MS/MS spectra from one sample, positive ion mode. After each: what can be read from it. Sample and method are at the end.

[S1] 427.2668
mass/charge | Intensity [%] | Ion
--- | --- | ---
95.0855 | 6 | C7H11+
99.0441 | 8 | C5H7O2+
107.0856 | 6 | C8H11+
121.1014 | 7 | C9H13+
123.0806 | 8 | C8H11O+
125.0964 | 12 | C8H13O+
127.0757 | 6 | C7H11O2+
139.1118 | 6 | C9H15O+
154.1229 | 7 | 
155.1068 | 5 | C9H15O2+
183.1020 | 9 | C10H15O3+
209.1176 | 8 | C12H17O3+
393.2266 | 6 | 
427.2665 | 100 | C21H40NaO7+ precursor
Interpretation: Ion C21H40NaO7+, likely [M+Na]+ of C21H40O7; structure open. This ion alone may not settle the call. Estimated probability 0.78. Observed at 251 s.

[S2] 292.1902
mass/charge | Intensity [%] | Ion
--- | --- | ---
95.0855 | 5 | C7H11+
97.0649 | 16 | C6H9O+
107.0854 | 4 | 
123.0805 | 5 | C8H11O+
139.0756 | 15 | C8H11O2+
151.1117 | 4 | 
154.1227 | 100 | C9H16NO+
155.1261 | 8 | 
171.1380 | 9 | C10H19O2+
292.1898 | 6 | C17H26NO3+ precursor
Interpretation: Ion C17H26NO3+, likely [M+H]+ of C17H25NO3; structure open. Estimated probability 0.84. Observed at 251 s.

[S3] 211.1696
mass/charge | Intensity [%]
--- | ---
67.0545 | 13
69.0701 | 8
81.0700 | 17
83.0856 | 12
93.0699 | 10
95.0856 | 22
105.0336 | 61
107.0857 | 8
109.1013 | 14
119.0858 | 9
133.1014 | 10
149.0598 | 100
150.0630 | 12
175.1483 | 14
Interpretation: Ion C13H23O2+, likely [M+H]+ of C13H22O2; structure open. Observed at 251 s.

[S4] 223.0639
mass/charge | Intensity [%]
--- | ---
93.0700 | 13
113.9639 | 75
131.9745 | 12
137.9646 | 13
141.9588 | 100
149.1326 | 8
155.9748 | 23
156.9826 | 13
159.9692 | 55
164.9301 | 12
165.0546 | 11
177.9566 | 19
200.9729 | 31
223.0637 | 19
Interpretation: Likely inorganic or metal-containing ion. Estimated probability 0.80. Observed at 251 s.

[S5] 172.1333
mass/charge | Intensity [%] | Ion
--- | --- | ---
55.0183 | 5 | C3H3O+
67.0546 | 19 | C5H7+
95.0855 | 8 | C7H11+
100.1121 | 10 | C6H14N+
109.1013 | 25 | C8H13+
119.0857 | 11 | C9H11+
130.9667 | 4 | 
137.0965 | 34 | C9H13O+
148.9771 | 4 | 
150.0144 | 7 | 
154.1228 | 100 | C9H16NO+
155.1067 | 6 | C9H15O2+
155.1260 | 11 | 
172.1333 | 58 | C9H18NO2+ precursor
Interpretation: [M+H]+ of C9H17NO2, probably gabapentin, NCC1(CC(=O)O)CCCCC1. Estimated probability 0.84. Observed at 252 s.
Ranked candidates for C9H17NO2 [M+H]+: gabapentin, NCC1(CC(=O)O)CCCCC1: 0.84; none of these: 0.16

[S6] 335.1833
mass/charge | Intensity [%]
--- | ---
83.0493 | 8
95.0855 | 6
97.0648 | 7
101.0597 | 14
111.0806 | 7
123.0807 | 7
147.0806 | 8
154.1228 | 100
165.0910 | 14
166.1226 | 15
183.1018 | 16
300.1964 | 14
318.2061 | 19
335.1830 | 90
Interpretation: Best ion formula, uncertain: C17H28NaO5+. A better scan would help confirm this. Observed at 252 s.

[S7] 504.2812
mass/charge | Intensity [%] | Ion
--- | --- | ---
81.0701 | 13 | C6H9+
83.0857 | 10 | C6H11+
97.1013 | 23 | C7H13+
125.0964 | 45 | C8H13O+
133.1014 | 21 | C10H13+
161.0963 | 12 | C11H13O+
171.1016 | 11 | C9H15O3+
189.0915 | 9 | C12H13O2+
189.1125 | 28 | C9H17O4+
227.1277 | 100 | C12H19O4+
228.1310 | 13 | 
245.1381 | 33 | C12H21O5+
299.1491 | 27 | C15H23O6+
469.2435 | 18 | C24H37O9+
Interpretation: Ion C24H42NO10+, likely [M+NH4]+ of C24H38O10; structure open. A better scan would help confirm this. Estimated probability 0.83. Observed at 253 s.

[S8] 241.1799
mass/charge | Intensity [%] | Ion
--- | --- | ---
69.0701 | 14 | C5H9+
71.0858 | 45 | C5H11+
81.0701 | 20 | C6H9+
84.0445 | 14 | 
93.0700 | 14 | C7H9+
95.0856 | 29 | C7H11+
97.0650 | 13 | C6H9O+
99.0805 | 31 | C6H11O+
107.0856 | 66 | C8H11+
109.1013 | 19 | C8H13+
121.1012 | 24 | C9H13+
125.0964 | 100 | C8H13O+
147.1170 | 15 | C11H15+
159.9691 | 16 | 
Interpretation: Ion C14H25O3+, likely [M+H]+ of C14H24O3; structure open. Estimated probability 0.84. Observed at 255 s.

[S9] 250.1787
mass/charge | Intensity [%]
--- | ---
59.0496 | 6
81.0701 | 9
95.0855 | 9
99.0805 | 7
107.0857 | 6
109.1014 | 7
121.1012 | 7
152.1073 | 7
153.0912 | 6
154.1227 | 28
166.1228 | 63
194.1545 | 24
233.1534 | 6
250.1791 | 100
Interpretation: Fragments with one fitting formula: 166.1228 C10H16NO+, 154.1227 C9H16NO+, 152.1073 C9H14NO+, 121.1012 C9H13+, 109.1014 C8H13+, 107.0857 C8H11+, 99.0805 C6H11O+, 95.0855 C7H11+, 81.0701 C6H9+, 59.0496 C3H7O+. No confident formula. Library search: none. Observed at 256 s.

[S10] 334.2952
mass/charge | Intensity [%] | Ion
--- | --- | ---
86.0601 | 6 | C4H8NO+
88.0758 | 9 | C4H10NO+
97.0649 | 9 | C6H9O+
99.0441 | 5 | C5H7O2+
154.1229 | 19 | C9H16NO+
166.1227 | 7 | C10H16NO+
180.1384 | 5 | C11H18NO+
183.1018 | 5 | 
242.2477 | 26 | C15H32NO+
243.2512 | 6 | 
262.1440 | 9 | 
286.2738 | 9 | C17H36NO2+
318.2064 | 5 | 
334.2951 | 100 | C18H40NO4+ precursor
Interpretation: Best ion formula, uncertain: C18H40NO4+. Estimated probability 0.76. Observed at 257 s.

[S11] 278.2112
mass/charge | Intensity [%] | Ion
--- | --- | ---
67.0546 | 10 | C5H7+
80.9481 | 8 | 
81.0700 | 17 | C6H9+
95.0855 | 17 | C7H11+
109.1013 | 10 | C8H13+
125.0963 | 37 | C8H13O+
149.0235 | 8 | 
154.1228 | 100 | C9H16NO+
155.1262 | 10 | 
164.9306 | 5 | 
171.1382 | 10 | C10H19O2+
219.0572 | 7 | 
262.1805 | 6 | C16H24NO2+
278.2111 | 17 | C17H28NO2+ precursor
Interpretation: Ion C17H28NO2+, likely [M+H]+ of C17H27NO2; structure open. Estimated probability 0.72. Observed at 258 s.

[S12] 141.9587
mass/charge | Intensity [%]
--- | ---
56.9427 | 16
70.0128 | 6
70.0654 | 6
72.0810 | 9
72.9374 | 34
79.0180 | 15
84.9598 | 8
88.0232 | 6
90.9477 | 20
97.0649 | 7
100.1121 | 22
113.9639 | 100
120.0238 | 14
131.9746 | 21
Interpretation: Likely inorganic or metal-containing ion. Estimated probability 0.80. Observed at 259 s.

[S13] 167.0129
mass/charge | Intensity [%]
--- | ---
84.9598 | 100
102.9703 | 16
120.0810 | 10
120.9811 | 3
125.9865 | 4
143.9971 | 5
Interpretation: Likely calcium adduct ion: CaC5H7N2O2+. Estimated probability 0.86. Observed at 259 s.

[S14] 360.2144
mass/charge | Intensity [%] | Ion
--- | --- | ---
81.0700 | 7 | C6H9+
95.0855 | 8 | C7H11+
109.1015 | 7 | C8H13+
121.1013 | 7 | C9H13+
125.0962 | 13 | C8H13O+
149.0600 | 8 | C9H9O2+
154.1227 | 8 | C9H16NO+
155.1069 | 11 | C9H15O2+
166.1229 | 19 | C10H16NO+
208.1335 | 9 | C12H18NO2+
209.1178 | 11 | C12H17O3+
279.1956 | 10 | C17H27O3+
307.1906 | 10 | C18H27O4+
360.2146 | 100 | C19H31NNaO4+ precursor
Interpretation: Best ion formula, uncertain: C19H31NNaO4+. Estimated probability 0.69. Observed at 260 s.
Ranked candidates for C19H31NO4 [M+Na]+: Decimemide, CCCCCCCCCCOc1c(OC)cc(C(N)=O)cc1OC: 0.07; Restricticin, CCCC=CC=CC=C(C)C1OCC(C)C(OC)C1OC(=O)CN: 0.04; none of these: 0.89

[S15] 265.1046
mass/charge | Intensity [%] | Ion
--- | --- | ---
59.0495 | 5 | C3H7O+
95.0856 | 9 | C7H11+
121.1013 | 7 | C9H13+
123.0804 | 5 | C8H11O+
128.9539 | 6 | 
135.0806 | 24 | C9H11O+
137.0966 | 6 | C9H13O+
177.0912 | 9 | C11H13O2+
183.1018 | 5 | C10H15O3+
187.1120 | 6 | 
205.1225 | 5 | 
206.1542 | 9 | 
247.1331 | 11 | 
265.1047 | 100 | C12H18NaO5+ precursor
Interpretation: Best ion formula, uncertain: C12H18NaO5+. Estimated probability 0.60. Observed at 260 s.
